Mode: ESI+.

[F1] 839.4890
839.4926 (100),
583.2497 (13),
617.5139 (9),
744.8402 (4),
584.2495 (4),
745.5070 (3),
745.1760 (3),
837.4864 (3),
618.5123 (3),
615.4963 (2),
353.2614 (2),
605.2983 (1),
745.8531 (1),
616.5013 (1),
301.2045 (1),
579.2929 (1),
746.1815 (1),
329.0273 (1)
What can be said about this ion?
Best ion formula, uncertain: C46H72NaO12+. Confidence 0.51. tR 13.1 min.
Peak assignments: 839.4926 C46H72NaO12+ (precursor); 605.2983 C32H45O11+; 583.2497 C30H40NaO10+; 579.2929 C32H44NaO8+

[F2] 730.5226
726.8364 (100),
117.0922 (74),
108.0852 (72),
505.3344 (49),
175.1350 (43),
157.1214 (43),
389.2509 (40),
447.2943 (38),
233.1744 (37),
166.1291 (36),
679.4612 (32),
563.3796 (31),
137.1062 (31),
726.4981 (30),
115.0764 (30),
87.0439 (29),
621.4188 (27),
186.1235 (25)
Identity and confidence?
Fragments with one fitting formula: 87.0439 C4H7O2+. tR 12.8 min.

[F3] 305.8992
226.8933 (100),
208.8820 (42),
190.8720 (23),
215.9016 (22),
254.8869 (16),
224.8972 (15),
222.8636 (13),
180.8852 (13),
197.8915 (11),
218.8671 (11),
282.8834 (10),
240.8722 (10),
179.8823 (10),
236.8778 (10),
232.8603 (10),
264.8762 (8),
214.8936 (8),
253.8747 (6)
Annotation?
Likely inorganic or metal-containing ion. Confidence 0.80. tR 13.3 min.

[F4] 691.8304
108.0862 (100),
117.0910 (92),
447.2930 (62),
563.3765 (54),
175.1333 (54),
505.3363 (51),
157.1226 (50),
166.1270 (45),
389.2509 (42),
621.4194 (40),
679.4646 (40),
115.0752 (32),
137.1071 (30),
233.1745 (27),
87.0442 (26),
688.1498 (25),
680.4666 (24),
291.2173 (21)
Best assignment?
Fragments with one fitting formula: 157.1226 C9H17O2+, 137.1071 C8H13N2+, 87.0442 C4H7O2+. tR 12.1 min.

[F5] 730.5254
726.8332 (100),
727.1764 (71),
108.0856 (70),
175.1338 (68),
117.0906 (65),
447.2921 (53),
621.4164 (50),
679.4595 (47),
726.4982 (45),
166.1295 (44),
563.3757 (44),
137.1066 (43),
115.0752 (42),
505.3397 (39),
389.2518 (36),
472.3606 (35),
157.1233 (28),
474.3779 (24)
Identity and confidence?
Fragments with one fitting formula: 137.1066 C8H13N2+. tR 12.8 min.

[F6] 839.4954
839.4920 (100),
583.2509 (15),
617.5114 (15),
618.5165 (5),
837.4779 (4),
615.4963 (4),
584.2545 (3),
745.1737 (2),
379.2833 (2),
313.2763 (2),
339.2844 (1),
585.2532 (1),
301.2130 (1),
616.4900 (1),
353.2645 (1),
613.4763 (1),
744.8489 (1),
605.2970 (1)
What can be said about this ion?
Best ion formula, uncertain: C46H72NaO12+. tR 13.1 min.

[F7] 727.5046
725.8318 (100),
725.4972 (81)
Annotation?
Best ion formula, uncertain: C39H75NaO8P+. The selected precursor is its M+2 isotope peak. tR 12.5 min.

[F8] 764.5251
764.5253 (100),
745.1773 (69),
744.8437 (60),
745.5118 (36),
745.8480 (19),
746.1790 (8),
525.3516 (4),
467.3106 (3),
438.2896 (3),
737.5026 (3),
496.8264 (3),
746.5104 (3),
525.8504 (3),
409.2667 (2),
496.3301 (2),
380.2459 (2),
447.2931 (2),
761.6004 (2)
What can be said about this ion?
Best ion formula, uncertain: C43H75NO8P+. This scan alone may not settle the call. tR 13.0 min.

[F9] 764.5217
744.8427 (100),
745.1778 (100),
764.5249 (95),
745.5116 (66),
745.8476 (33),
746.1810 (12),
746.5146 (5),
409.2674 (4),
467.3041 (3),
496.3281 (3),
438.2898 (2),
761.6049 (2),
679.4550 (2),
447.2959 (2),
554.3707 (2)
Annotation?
Best ion formula, uncertain: C43H75NO8P+. This scan alone may not settle the call. Much of the strong signal is not assigned to this ion. tR 13.0 min.

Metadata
Source given for the study: food metagenome
Mass spectrometer: maXis
Study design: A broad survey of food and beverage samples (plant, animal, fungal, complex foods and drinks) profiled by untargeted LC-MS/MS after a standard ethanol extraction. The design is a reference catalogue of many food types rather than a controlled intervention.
Sample metadata: method: C18 reverse phase UHPLC, ESI positive, Bruker maXis impact HD; material: Algae_dried; setting: solid material, frozen; extract: ethanol-water (19:1); food category: food_source_NOS
Dataset: GFOP - Food - Beverage - Data set 1
MassIVE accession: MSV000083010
